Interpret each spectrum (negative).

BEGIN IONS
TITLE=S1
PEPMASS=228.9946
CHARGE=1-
68.9959 100 CF3-
68.9991 14
69.9993 26
112.9871 16
END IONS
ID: Best ion formula, uncertain: C4H3F6O4-. A better scan would help confirm this. Confidence 0.82. It comes off at 12.3 min. Collision energy 53.

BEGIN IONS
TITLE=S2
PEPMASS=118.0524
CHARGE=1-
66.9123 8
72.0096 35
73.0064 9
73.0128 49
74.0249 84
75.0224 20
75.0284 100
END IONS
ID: Losses from the precursor: C2H6O to 72.0096. By mass alone: 74.0249 C2H4NO2-, 72.0096 C2H2NO2-. Often a marker: 74.0249 (glycinate); isomers are possible. It comes off at 11.1 min. Collision energy 53.

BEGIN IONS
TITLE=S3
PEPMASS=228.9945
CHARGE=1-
68.9959 100 CF3-
69.9994 32
91.9913 17
112.9872 21
113.9902 13
148.8588 9
170.0393 9
END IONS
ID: Best ion formula, uncertain: C4H3F6O4-. A better scan would help confirm this. Confidence 0.80. It comes off at 12.7 min. Collision energy 53.

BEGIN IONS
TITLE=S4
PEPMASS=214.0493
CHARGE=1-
78.9594 100 O3P- metaphosphate
91.9921 4
140.0132 3
141.0167 3
END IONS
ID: Likely glycerol-3-phosphoethanolamine, NCCOP(=O)(O)OCC(O)CO (C5H14NO6P, [M-H]-). Class: Glycerophospholipids. Confidence 0.75. It comes off at 12.7 min. Collision energy 53.
Ranked candidates for C5H14NO6P [M-H]-: glycerol-3-phosphoethanolamine, NCCOP(=O)(O)OCC(O)CO, p=75%; NCCOP(=O)(O)OC(CO)CO (in silico), p=3%; none of these, p=22%

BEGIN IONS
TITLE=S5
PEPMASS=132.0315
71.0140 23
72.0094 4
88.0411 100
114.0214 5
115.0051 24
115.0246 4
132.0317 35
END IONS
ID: Losses from the precursor: NH3 to 115.0051, CO2 to 88.0411. By mass alone: 71.0140 C3H3O2-. It comes off at 12.0 min. Collision energy 53.

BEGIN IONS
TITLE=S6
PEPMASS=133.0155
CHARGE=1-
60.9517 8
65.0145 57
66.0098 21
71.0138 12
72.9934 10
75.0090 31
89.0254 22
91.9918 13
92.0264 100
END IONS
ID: Best ion formula, uncertain: C5HN4O-. Some main peaks are unassigned, so the spectrum may be mixed. It comes off at 11.4 min. Collision energy 53.

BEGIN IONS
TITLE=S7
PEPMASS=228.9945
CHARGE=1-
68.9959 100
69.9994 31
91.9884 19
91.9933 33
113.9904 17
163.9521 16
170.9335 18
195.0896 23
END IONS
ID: Ion formula C4H3F6O4-; adduct and structure open. A better scan would help confirm this. Some main peaks are unassigned, so the spectrum may be mixed. It comes off at 11.0 min. Collision energy 53.

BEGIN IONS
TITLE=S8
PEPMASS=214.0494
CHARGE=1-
78.9594 100 O3P-
80.9639 96
90.0569 12 C3H8NO2-
111.0427 12
END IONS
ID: [M-H]- of C5H14NO6P; best candidate, uncertain: glycerol-3-phosphoethanolamine, NCCOP(=O)(O)OCC(O)CO. A better scan would help confirm this. Confidence 0.58. It comes off at 12.7 min. Collision energy 53.
Ranked candidates for C5H14NO6P [M-H]-: glycerol-3-phosphoethanolamine, NCCOP(=O)(O)OCC(O)CO, p=58%; none of these, p=42%

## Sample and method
Organism: Mus musculus
MS platform: Thermo Q Exactive Orbitrap
Material: duodenum intestinal content
Time: 4 h after injection
Treatment: vehicle (saline)
Sample: treatment group: Vehicle; chromatography: HILIC; Merck SeQuant ZIC-HILIC (150 x 2.1 mm, 5 µm)
Dataset: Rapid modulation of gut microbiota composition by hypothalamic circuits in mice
